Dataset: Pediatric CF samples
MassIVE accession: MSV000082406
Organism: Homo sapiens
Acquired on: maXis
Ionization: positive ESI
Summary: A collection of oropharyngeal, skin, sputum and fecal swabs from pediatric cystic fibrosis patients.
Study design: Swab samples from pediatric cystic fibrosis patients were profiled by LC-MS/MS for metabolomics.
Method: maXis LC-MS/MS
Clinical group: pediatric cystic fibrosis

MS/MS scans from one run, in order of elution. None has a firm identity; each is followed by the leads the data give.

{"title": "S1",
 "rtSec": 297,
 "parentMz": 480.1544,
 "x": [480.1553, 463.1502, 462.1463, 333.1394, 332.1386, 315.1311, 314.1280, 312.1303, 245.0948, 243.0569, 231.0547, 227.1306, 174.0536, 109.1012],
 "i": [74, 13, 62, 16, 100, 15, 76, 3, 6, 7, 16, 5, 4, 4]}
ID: Tentatively O=C(O)c1ccccc1C(=O)N1CCN(c2cc3c(cc2F)c(=O)c(C(=O)O)cn3C2CC2)CC1 (C25H22FN3O6, [M+H]+). Confidence 0.70.
Structure candidates for C25H22FN3O6 [M+H]+, most likely first: O=C(O)c1ccccc1C(=O)N1CCN(c2cc3c(cc2F)c(=O)c(C(=O)O)cn3C2CC2)CC1, p=0.70 | something else, p=0.30
Assigned peaks: m/z 109.1012 C8H13+ | m/z 243.0569 C13H8FN2O2+ | m/z 245.0948 C18H13O+ | m/z 462.1463 C25H21FN3O5+ | m/z 480.1553 C25H23FN3O6+ (precursor)

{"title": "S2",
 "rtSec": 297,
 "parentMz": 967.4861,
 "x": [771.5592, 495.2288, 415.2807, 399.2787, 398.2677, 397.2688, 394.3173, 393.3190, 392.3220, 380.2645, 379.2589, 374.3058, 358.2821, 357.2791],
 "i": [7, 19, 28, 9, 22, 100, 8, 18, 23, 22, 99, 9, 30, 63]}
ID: Ion formula C48H80NaO14S2+; adduct and structure open. Confidence 0.95.
Assigned peaks: m/z 357.2791 C24H37O2+ | m/z 379.2589 C24H36NaO2+ | m/z 415.2807 C24H40NaO4+

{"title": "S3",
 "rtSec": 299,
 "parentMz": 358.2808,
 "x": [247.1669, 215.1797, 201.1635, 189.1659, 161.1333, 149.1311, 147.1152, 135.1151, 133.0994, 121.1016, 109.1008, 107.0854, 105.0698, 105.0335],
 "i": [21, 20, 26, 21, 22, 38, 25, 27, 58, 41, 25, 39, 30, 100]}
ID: Tentative composition C24H37O2+. What was isolated is the M+1 isotope of that ion. Confidence 0.68.

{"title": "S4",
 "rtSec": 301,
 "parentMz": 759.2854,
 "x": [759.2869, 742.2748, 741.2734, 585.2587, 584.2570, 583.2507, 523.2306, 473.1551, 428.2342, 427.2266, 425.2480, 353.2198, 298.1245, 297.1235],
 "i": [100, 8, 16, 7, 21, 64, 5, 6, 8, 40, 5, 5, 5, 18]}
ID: Tentative composition C39H43N4O12+. This spectrum alone may not be enough to confirm it.

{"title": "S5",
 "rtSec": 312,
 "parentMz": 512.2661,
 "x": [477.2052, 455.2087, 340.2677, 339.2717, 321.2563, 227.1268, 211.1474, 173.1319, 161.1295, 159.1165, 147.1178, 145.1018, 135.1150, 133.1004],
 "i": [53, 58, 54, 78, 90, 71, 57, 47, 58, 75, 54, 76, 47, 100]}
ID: Tentative composition C26H42NO7S+. Confidence 0.89.
Structure candidates, most likely first: CC(CCC(=O)NCC(=O)O)C1CCC2C3CC=C4CC(OS(=O)(=O)O)CCC4(C)C3CCC12C as [M+H]+, p=0.14 | CC(CCC(=O)NCC(=O)O)C1CCC2C3C(O)CC4CC(OS(=O)(=O)O)CCC4(C)C3CCC12C as [M+H-H2O]+, p=0.03 | something else, p=0.83
Assigned peaks: m/z 133.1004 C10H13+ | m/z 145.1018 C11H13+ | m/z 159.1165 C12H15+ | m/z 173.1319 C13H17+ | m/z 211.1474 C16H19+ | m/z 227.1268 C12H19O4+ | m/z 321.2563 C24H33+ | m/z 339.2717 C21H39OS+ | m/z 340.2677 C20H38NOS+ | m/z 455.2087 C23H35O7S+

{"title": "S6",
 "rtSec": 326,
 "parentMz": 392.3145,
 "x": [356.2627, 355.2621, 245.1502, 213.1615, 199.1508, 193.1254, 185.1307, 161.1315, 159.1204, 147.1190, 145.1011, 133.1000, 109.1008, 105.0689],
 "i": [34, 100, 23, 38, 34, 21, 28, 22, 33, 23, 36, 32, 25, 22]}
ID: Ion formula C24H42NO3+; adduct and structure open. Much of the strong signal is not assigned to this ion.

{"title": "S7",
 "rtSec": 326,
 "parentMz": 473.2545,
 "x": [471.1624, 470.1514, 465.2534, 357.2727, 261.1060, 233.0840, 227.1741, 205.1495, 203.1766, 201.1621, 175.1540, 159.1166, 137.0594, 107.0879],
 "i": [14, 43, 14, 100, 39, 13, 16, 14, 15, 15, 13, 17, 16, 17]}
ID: Ion formula C24H41O7S+; adduct and structure open. This scan alone may not settle the call. Much of the strong signal is not assigned to this ion.

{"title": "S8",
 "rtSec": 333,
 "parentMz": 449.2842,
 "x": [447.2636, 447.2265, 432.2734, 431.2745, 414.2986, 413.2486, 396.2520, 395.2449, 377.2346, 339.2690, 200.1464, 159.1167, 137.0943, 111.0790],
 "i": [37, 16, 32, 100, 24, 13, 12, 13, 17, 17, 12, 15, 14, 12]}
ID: Mass differences fit H2O to 431.2745. Low-mass fragments fit 159.1167 C12H15+.

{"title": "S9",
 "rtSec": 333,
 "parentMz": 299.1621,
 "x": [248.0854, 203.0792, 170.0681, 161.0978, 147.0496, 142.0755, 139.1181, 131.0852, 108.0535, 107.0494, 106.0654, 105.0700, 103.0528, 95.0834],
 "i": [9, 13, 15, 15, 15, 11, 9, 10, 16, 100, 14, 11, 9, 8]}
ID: Low-mass fragments fit 131.0852 C10H11+, 107.0494 C7H7O+, 106.0654 C7H8N+, 105.0700 C8H9+.

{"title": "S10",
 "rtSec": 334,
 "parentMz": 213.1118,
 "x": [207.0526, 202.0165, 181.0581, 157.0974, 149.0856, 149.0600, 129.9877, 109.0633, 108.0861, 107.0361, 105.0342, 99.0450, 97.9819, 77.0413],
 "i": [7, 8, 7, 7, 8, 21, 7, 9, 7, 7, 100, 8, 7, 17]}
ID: Tentative composition C11H17O4+. Confidence 0.59.
Assigned peaks: m/z 105.0342 C7H5O+ | m/z 149.0600 C9H9O2+

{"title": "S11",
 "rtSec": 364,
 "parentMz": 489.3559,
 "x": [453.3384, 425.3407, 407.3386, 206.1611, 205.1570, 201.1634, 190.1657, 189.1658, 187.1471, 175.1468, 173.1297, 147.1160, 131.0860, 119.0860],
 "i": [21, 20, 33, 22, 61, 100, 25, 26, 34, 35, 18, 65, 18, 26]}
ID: Ion formula C30H49O5+; adduct and structure open.

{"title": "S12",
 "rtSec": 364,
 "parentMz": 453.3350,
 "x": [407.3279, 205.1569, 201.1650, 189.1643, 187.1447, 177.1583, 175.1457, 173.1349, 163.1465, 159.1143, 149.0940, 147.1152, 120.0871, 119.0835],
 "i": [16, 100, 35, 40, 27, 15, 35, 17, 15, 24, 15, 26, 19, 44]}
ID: Ion formula C30H45O3+; adduct and structure open. Much of the strong signal is not assigned to this ion.

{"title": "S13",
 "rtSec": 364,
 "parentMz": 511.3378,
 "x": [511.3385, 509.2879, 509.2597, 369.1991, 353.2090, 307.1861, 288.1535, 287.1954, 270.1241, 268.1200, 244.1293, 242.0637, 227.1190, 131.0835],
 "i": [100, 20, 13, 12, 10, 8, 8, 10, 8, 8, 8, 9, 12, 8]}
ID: Tentative composition C30H48NaO5+.

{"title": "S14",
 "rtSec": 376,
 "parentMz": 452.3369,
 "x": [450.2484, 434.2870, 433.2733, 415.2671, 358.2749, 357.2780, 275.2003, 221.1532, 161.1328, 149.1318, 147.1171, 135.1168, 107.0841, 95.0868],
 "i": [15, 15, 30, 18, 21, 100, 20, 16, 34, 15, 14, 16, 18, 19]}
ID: Tentative composition C26H46NO5+. Confidence 0.69.
Assigned peaks: m/z 135.1168 C10H15+ | m/z 147.1171 C11H15+ | m/z 149.1318 C11H17+ | m/z 161.1328 C12H17+ | m/z 221.1532 C14H21O2+ | m/z 275.2003 C18H27O2+ | m/z 357.2780 C24H37O2+ | m/z 358.2749 C23H36NO2+

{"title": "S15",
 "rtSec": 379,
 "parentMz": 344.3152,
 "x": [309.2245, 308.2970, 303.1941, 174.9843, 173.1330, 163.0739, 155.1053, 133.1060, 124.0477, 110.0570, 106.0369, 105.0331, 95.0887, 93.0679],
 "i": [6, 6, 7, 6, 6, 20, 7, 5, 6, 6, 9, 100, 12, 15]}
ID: Tentative composition C20H42NO3+.

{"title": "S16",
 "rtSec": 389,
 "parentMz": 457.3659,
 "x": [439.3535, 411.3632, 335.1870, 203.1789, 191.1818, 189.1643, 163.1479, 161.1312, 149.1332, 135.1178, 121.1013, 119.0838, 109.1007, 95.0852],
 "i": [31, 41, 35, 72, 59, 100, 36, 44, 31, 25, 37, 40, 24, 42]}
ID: Ion formula C30H49O3+; adduct and structure open.

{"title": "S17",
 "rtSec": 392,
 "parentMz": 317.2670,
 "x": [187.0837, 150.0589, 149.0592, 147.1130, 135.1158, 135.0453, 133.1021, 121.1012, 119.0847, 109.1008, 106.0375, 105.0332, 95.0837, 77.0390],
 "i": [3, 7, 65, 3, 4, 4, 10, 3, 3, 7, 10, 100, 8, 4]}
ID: C18H37O4+; most likely C18H36O4 as [M+H]+. No structure assigned.

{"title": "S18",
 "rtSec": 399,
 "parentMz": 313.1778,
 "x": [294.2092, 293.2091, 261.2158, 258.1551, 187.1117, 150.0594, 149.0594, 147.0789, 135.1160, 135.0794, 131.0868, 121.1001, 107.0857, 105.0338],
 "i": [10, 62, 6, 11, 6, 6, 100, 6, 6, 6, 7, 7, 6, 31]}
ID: Tentative composition C20H25O3+. Confidence 0.81.
Assigned peaks: m/z 105.0338 C7H5O+ | m/z 107.0857 C8H11+ | m/z 121.1001 C9H13+ | m/z 135.0794 C9H11O+ | m/z 135.1160 C10H15+ | m/z 149.0594 C9H9O2+ | m/z 187.1117 C13H15O+

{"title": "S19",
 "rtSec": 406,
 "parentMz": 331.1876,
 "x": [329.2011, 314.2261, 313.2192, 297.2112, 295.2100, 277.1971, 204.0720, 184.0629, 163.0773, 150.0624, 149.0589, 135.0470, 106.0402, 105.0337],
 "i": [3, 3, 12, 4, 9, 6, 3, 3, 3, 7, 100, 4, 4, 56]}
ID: Tentative composition C18H28NaO4+. Another ion of the same compound would help confirm this. Confidence 0.85.
Assigned peaks: m/z 105.0337 C7H5O+ | m/z 149.0589 C9H9O2+

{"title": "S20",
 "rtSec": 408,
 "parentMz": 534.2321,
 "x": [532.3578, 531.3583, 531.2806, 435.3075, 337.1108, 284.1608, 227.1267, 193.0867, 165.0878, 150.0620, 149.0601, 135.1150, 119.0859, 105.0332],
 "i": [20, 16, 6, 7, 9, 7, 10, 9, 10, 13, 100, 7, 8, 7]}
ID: C27H36NO10+; most likely C27H32O10 as [M+NH4]+. No structure assigned. This scan alone may not settle the call. Confidence 0.90.
Structure candidates for C27H32O10 [M+NH4]+, most likely first: O=C(CCCC(=O)OCCOCCOC(=O)c1ccccc1)OCCOCCOC(=O)c1ccccc1 (in silico), p=0.16 | something else, p=0.84
Assigned peaks: m/z 105.0332 C7H5O+ | m/z 119.0859 C9H11+ | m/z 149.0601 C9H9O2+ | m/z 227.1267 C12H19O4+

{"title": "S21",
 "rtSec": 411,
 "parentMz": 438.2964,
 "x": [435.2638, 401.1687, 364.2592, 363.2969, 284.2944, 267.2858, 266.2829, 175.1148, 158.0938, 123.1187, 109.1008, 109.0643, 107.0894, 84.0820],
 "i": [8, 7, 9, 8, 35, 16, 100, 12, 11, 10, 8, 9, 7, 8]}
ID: A weak lead: LPE O-16:1, C21H44NO6P, [M+H]+. Confidence 0.58.
Assigned peaks: m/z 109.0643 C7H9O+ | m/z 109.1008 C8H13+ | m/z 266.2829 C18H36N+ | m/z 284.2944 C18H38NO+ | m/z 364.2592 C18H39NO4P+

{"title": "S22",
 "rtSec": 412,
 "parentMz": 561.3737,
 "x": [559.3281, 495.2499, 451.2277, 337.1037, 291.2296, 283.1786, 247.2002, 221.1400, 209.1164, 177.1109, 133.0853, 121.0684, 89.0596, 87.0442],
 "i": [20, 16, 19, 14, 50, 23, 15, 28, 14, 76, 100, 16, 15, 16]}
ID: Low-mass fragments fit 89.0596 C4H9O2+, 87.0442 C4H7O2+. Possible markers: 89.0596 (polyethylene glycol unit).

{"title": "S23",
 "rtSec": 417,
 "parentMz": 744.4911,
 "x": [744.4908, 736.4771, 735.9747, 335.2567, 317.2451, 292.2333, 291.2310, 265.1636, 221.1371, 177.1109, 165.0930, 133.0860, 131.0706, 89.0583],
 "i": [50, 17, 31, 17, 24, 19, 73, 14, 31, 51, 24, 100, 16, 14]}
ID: Low-mass fragments fit 133.0860 C6H13O3+, 131.0706 C6H11O3+. Possible markers: 133.0860 (polyethylene glycol unit).

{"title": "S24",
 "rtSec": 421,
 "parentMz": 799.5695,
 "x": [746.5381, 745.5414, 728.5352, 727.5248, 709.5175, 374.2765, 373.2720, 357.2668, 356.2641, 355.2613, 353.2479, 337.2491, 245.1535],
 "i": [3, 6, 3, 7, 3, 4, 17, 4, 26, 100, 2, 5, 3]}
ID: [M+H]+ of C48H78O9; a weak lead is CC(CCC(=O)OC1CCC2(C)C(C1)CC(O)C1C2CC(O)C2(C)C(C(C)CCC(=O)O)CCC12)C1CCC2C3C(O)CC4CC(O)CCC4(C)C3CC(O)C12C or something close to it. Confidence 0.51.
Structure candidates for C48H78O9 [M+H]+, most likely first: CC(CCC(=O)OC1CCC2(C)C(C1)CC(O)C1C2CC(O)C2(C)C(C(C)CCC(=O)O)CCC12)C1CCC2C3C(O)CC4CC(O)CCC4(C)C3CC(O)C12C, p=0.22 | CC(CCC(=O)OC(=O)CCC(C)C1CCC2C3C(O)CC4CC(O)CCC4(C)C3CC(O)C12C)C1CCC2C3C(O)CC4CC(O)CCC4(C)C3CC(O)C12C, p=0.22 | something else, p=0.56
Assigned peaks: m/z 355.2613 C24H35O2+ | m/z 373.2720 C24H37O3+ | m/z 745.5414 C48H73O6+

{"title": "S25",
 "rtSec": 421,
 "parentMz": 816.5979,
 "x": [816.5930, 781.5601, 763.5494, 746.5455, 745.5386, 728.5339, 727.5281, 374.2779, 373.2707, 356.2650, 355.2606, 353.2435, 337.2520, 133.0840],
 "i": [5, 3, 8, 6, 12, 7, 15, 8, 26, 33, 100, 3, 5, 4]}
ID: Tentative composition C48H82NO9+. Another ion of the same compound would help confirm this.

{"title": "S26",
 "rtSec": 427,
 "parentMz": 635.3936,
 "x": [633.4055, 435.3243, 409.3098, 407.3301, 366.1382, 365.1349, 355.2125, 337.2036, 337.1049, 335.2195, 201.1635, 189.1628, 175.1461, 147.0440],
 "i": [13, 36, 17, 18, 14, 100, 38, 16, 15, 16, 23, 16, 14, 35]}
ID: Tentative composition C39H55O7+. Confidence 0.61.
Structure candidates for C39H54O7 [M+H]+, most likely first: 3-O-trans-p-coumaroyltormentic acid, CC1CCC2(C(=O)O)CCC3(C)C(=CCC4C5(C)CC(O)C(OC(=O)C=Cc6ccc(O)cc6)C(C)(C)C5CCC43C)C2C1(C)O, p=0.10 | 3-O-Coumaroylasiatic acid, CC1CCC2(C(=O)O)CCC3(C)C(=CCC4C5(C)CC(O)C(OC(=O)C=Cc6ccc(O)cc6)C(C)(CO)C5CCC43C)C2C1C, p=0.09 | 3-trans-p-Coumaroylrotundic acid, CC1CCC2(C(=O)O)CCC3(C)C(=CCC4C5(C)CCC(OC(=O)C=Cc6ccc(O)cc6)C(C)(CO)C5CCC43C)C2C1(C)O, p=0.08 | CC1(C)CCC2(C(=O)O)CCC3(C)C(=CCC4C5(C)CC(O)C(O)C(C)(COC(=O)C=Cc6ccc(O)cc6)C5CCC43C)C2C1, p=0.08 | something else, p=0.65
Assigned peaks: m/z 147.0440 C9H7O2+ | m/z 189.1628 C14H21+ | m/z 201.1635 C15H21+ | m/z 355.2125 C19H31O6+ | m/z 407.3301 C29H43O+ | m/z 409.3098 C28H41O2+ | m/z 435.3243 C30H43O2+

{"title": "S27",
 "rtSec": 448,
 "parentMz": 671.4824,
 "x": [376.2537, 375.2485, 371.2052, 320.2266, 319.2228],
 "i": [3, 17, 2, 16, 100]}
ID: Tentative composition C39H68NaO7+.
Assigned peaks: m/z 319.2228 C18H32NaO3+ | m/z 375.2485 C21H36NaO4+

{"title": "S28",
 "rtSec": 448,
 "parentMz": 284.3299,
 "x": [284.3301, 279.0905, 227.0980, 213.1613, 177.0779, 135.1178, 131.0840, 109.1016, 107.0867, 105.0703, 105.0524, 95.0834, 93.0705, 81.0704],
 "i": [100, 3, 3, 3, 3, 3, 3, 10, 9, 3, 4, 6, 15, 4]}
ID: Tentative composition C19H42N+.

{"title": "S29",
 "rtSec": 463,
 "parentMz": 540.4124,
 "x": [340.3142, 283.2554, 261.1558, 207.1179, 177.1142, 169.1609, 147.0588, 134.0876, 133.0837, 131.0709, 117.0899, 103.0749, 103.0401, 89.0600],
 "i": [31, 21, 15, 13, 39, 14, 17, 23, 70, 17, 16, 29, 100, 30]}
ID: Low-mass fragments fit 89.0600 C4H9O2+. Possible markers: 89.0600 (polyethylene glycol unit).
